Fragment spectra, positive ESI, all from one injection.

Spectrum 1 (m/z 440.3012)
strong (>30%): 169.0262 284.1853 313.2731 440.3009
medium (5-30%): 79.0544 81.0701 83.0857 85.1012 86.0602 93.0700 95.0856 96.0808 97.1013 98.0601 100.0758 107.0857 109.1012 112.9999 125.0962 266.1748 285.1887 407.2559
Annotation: By mass alone: 109.1012 C8H13+, 107.0857 C8H11+, 97.1013 C7H13+, 96.0808 C6H10N+, 95.0856 C7H11+, 93.0700 C7H9+, 86.0602 C4H8NO+, 85.1012 C6H13+, 83.0857 C6H11+, 81.0701 C6H9+, 79.0544 C6H7+. Retention 326 s.

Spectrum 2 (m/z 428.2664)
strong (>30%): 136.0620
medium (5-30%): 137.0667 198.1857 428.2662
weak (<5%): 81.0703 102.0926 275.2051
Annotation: Unassigned. Retention 237 s.

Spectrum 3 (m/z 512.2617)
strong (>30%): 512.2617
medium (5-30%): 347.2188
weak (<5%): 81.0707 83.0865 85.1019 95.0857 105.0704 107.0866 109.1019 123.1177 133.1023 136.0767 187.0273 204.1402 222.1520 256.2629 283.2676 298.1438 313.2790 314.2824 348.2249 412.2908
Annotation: Best ion formula, uncertain: C27H39NNaO7+. Another ion of the same compound would help confirm this. Confidence 0.61. Retention 319 s.
Fragment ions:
  81.0707 C6H9+
  83.0865 C6H11+
  85.1019 C6H13+
  95.0857 C7H11+
  105.0704 C8H9+
  107.0866 C8H11+
  109.1019 C8H13+
  123.1177 C9H15+
  133.1023 C10H13+
  136.0767 C8H10NO+
  256.2629 C16H34NO+
  298.1438 C18H20NO3+
  347.2188 C19H32NaO4+
  512.2617 precursor

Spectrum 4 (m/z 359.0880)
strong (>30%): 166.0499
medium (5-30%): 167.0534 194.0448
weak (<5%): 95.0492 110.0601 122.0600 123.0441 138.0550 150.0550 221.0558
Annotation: Candidate ion formulas, none certain: C12H20N2NaO7S+ (100% of fragment height). Retention 225 s.

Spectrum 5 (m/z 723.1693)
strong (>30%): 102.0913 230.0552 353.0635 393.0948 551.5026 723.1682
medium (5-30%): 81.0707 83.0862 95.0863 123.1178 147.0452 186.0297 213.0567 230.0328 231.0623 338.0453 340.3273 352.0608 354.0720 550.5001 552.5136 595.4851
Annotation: By mass alone: 123.1178 C9H15+, 95.0863 C7H11+, 83.0862 C6H11+, 81.0707 C6H9+. Candidate ion formulas, none certain: C22H35N4O23+ (75% of fragment height). Retention 279 s.

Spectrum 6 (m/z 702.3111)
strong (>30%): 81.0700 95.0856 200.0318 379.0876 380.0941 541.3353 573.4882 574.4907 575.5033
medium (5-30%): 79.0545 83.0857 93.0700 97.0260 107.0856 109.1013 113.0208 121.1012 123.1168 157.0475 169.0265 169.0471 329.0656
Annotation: By mass alone: 123.1168 C9H15+, 121.1012 C9H13+, 109.1013 C8H13+, 107.0856 C8H11+, 95.0856 C7H11+, 93.0700 C7H9+, 83.0857 C6H11+, 81.0700 C6H9+, 79.0545 C6H7+. Retention 306 s.

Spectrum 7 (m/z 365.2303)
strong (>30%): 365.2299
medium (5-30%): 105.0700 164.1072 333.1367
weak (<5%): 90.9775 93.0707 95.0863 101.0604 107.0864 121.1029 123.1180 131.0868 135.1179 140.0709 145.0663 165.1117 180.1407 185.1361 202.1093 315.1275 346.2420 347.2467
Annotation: Best ion formula, uncertain: C19H34NaO5+. Another ion of the same compound would help confirm this. Retention 221 s.

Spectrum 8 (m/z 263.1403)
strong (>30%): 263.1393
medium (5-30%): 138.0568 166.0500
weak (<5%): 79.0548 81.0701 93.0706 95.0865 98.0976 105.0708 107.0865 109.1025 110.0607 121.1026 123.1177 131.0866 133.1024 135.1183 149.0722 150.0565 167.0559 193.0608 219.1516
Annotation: C14H19N2O3+; most likely C14H18N2O3 as [M+H]+. No structure assigned. A better scan would help confirm this. Confidence 0.79. Retention 285 s.
Fragment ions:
  81.0701 C6H9+
  95.0865 C7H11+
  107.0865 C8H11+
  110.0607 C6H8NO+
  123.1177 C9H15+
  166.0500 C8H8NO3+ (loss of C6H11N)
  193.0608 C9H9N2O3+ (loss of C5H10)
  263.1393 precursor

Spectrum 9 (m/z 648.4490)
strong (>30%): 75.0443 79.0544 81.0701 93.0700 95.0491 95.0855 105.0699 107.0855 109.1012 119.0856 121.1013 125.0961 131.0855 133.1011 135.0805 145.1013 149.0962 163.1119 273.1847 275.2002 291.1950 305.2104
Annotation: By mass alone: 145.1013 C11H13+, 133.1011 C10H13+, 131.0855 C10H11+, 121.1013 C9H13+, 119.0856 C9H11+, 109.1012 C8H13+, 107.0855 C8H11+, 105.0699 C8H9+, 95.0855 C7H11+, 93.0700 C7H9+, 81.0701 C6H9+, 79.0544 C6H7+, 75.0443 C3H7O2+. Candidate ion formulas, none certain: C37H62NO8+ (100% of fragment height). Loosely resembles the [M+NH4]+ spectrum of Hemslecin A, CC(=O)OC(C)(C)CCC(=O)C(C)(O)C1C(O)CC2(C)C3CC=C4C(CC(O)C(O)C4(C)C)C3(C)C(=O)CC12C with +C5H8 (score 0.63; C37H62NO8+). Retention 338 s.

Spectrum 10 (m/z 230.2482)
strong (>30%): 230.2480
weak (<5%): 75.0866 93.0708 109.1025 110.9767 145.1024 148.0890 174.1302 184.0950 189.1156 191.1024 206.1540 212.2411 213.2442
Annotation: Best ion formula, uncertain: C14H32NO+. Retention 285 s.

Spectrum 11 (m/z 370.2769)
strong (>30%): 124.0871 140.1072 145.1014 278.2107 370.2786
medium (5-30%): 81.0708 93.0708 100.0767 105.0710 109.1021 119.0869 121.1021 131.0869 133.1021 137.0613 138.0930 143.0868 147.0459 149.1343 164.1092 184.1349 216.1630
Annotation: By mass alone: 145.1014 C11H13+, 133.1021 C10H13+, 121.1021 C9H13+, 109.1021 C8H13+, 100.0767 C5H10NO+, 93.0708 C7H9+, 81.0708 C6H9+. Retention 238 s.

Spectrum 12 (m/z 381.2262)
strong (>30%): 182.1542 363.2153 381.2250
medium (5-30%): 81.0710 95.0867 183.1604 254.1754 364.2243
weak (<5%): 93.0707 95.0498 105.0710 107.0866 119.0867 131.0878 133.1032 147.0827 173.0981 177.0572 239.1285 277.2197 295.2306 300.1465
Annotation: Best ion formula, uncertain: C19H34NaO6+. Another ion of the same compound would help confirm this. Retention 249 s.

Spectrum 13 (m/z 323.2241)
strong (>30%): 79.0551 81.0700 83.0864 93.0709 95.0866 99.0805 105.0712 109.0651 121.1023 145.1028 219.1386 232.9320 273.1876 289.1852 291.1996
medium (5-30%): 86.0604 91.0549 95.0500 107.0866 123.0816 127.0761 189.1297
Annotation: By mass alone: 127.0761 C7H11O2+, 109.0651 C7H9O+, 107.0866 C8H11+, 95.0866 C7H11+, 95.0500 C6H7O+, 93.0709 C7H9+, 91.0549 C7H7+, 86.0604 C4H8NO+, 83.0864 C6H11+, 81.0700 C6H9+, 79.0551 C6H7+. Often a marker: 91.0549 (benzyl or tropylium); isomers are possible. Retention 211 s.

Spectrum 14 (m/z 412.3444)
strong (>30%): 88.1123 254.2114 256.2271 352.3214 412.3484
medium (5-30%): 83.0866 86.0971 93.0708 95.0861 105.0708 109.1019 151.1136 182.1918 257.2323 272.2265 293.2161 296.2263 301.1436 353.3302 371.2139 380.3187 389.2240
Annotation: Losses from the precursor: CH4O to 380.3187. By mass alone: 109.1019 C8H13+, 105.0708 C8H9+, 95.0861 C7H11+, 93.0708 C7H9+, 88.1123 C5H14N+, 86.0971 C5H12N+. Candidate ion formulas, none certain: C24H46NO4+ (50% of fragment height). Retention 264 s.

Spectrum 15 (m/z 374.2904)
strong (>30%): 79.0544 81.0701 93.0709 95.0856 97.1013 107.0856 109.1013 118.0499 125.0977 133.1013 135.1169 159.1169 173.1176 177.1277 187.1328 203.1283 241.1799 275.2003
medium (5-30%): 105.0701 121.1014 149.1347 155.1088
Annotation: Best ion formula, uncertain: C20H40NO5+. A better scan would help confirm this. Confidence 0.86. Retention 293 s.
Fragment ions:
  79.0544 C6H7+
  81.0701 C6H9+
  93.0709 C7H9+
  95.0856 C7H11+
  97.1013 C7H13+
  105.0701 C8H9+
  107.0856 C8H11+
  109.1013 C8H13+
  121.1014 C9H13+
  133.1013 C10H13+
  135.1169 C10H15+
  159.1169 C12H15+
  173.1176 C9H17O3+
  177.1277 C12H17O+
  187.1328 C10H19O3+
  203.1283 C10H19O4+
  241.1799 C14H25O3+
  275.2003 C18H27O2+ (loss of C2H13NO3)

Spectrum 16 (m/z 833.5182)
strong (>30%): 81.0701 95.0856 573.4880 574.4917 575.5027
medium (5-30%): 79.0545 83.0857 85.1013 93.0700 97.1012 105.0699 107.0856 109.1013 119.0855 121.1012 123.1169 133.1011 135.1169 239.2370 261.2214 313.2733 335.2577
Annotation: Tentatively the lipid PI 34:3 (C43H77O13P, [M+H]+). A better scan would help confirm this. Confidence 0.58. Retention 328 s.
Fragment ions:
  79.0545 C6H7+
  81.0701 C6H9+
  83.0857 C6H11+
  85.1013 C6H13+
  93.0700 C7H9+
  95.0856 C7H11+
  97.1012 C7H13+
  105.0699 C8H9+
  107.0856 C8H11+
  109.1013 C8H13+
  119.0855 C9H11+
  121.1012 C9H13+
  123.1169 C9H15+
  133.1011 C10H13+
  135.1169 C10H15+
  239.2370 C16H31O+
  261.2214 C18H29O+
  313.2733 C19H37O3+
  335.2577 C21H35O3+
  573.4880 C37H65O4+
  575.5027 C37H67O4+

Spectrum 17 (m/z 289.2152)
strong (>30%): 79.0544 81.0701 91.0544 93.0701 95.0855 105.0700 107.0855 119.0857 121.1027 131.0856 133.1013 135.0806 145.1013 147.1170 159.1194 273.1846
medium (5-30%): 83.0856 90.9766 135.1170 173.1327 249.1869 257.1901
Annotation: Losses from the precursor: CH4O to 257.1901. By mass alone: 173.1327 C13H17+, 147.1170 C11H15+, 145.1013 C11H13+, 135.1170 C10H15+, 133.1013 C10H13+, 131.0856 C10H11+, 119.0857 C9H11+, 107.0855 C8H11+, 105.0700 C8H9+, 95.0855 C7H11+, 93.0701 C7H9+, 91.0544 C7H7+, 83.0856 C6H11+, 81.0701 C6H9+, 79.0544 C6H7+. Often a marker: 91.0544 (benzyl or tropylium); isomers are possible. Retention 290 s.

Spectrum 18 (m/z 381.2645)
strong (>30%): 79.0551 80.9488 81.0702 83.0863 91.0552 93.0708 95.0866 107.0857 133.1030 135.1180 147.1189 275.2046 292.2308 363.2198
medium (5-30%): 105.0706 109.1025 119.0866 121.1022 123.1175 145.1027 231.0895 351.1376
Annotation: By mass alone: 123.1175 C9H15+, 121.1022 C9H13+, 107.0857 C8H11+, 105.0706 C8H9+, 93.0708 C7H9+, 91.0552 C7H7+, 83.0863 C6H11+, 81.0702 C6H9+, 79.0551 C6H7+. Often a marker: 91.0552 (benzyl or tropylium); isomers are possible. Retention 261 s.

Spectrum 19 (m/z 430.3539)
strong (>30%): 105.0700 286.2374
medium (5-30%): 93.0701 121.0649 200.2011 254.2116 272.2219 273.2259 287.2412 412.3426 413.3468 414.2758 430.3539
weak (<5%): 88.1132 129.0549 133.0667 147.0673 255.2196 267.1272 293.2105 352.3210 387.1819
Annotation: Losses from the precursor: H2O to 412.3426. Candidate ion formulas, none certain: C24H48NO5+ (73% of fragment height). Top candidate: [M+H]+ of C24H47NO5. Under C24H48NO5+: main product ions: 412.3426 C24H46NO4+, 352.3210 C22H42NO2+, 286.2374 C16H32NO3+, 272.2219 C15H30NO3+, 254.2116 C15H28NO2+, 200.2011 C12H26NO+, 129.0549 C6H9O3+, 121.0649 C8H9O+, 105.0700 C8H9+, 93.0701 C7H9+. Retention 264 s.

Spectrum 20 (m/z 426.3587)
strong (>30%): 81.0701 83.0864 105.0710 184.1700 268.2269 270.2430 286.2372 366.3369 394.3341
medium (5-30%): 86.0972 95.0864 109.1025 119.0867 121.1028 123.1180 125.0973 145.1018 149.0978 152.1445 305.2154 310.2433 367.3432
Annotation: Losses from the precursor: CH4O to 394.3341, C2H4O2 to 366.3369. Candidate ion formulas, none certain: C25H48NO4+ (70% of fragment height). Top candidate: [M+H]+ of C25H47NO4. Under C25H48NO4+: fragments: 394.3341 C24H44NO3+, 366.3369 C23H44NO2+, 286.2372 C16H32NO3+, 270.2430 C16H32NO2+, 268.2269 C16H30NO2+, 184.1700 C11H22NO+, 152.1445 C10H18N+, 145.1018 C11H13+, 95.0864 C7H11+, 86.0972 C5H12N+, 83.0864 C6H11+, 81.0701 C6H9+. Retention 296 s.

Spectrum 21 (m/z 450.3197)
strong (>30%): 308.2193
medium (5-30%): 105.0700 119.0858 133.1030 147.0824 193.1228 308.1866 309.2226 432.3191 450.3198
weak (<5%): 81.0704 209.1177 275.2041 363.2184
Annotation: By mass alone: 119.0858 C9H11+, 105.0700 C8H9+. Retention 257 s.

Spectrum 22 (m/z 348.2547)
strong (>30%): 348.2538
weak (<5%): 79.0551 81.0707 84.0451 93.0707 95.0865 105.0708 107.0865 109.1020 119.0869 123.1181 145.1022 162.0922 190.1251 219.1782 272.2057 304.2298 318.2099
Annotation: Best ion formula, uncertain: C21H34NO3+. Confidence 0.52. Retention 239 s.
Fragment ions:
  79.0551 C6H7+
  81.0707 C6H9+
  84.0451 C4H6NO+
  93.0707 C7H9+
  95.0865 C7H11+
  105.0708 C8H9+
  107.0865 C8H11+
  109.1020 C8H13+
  145.1022 C11H13+
  162.0922 C10H12NO+
  348.2538 precursor

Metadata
Sample origin: Zea mays
Instrument: Q-Exactive
Preparation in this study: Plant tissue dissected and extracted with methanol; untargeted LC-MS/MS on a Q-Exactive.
This injection: treatment: untreated control; material: corn plant tissue; extract: methanol
Study: Corn-Bacillus Interaction V
Keywords: Metabolomics, LC-MS/MS, Corn, Plant Microbe interaction
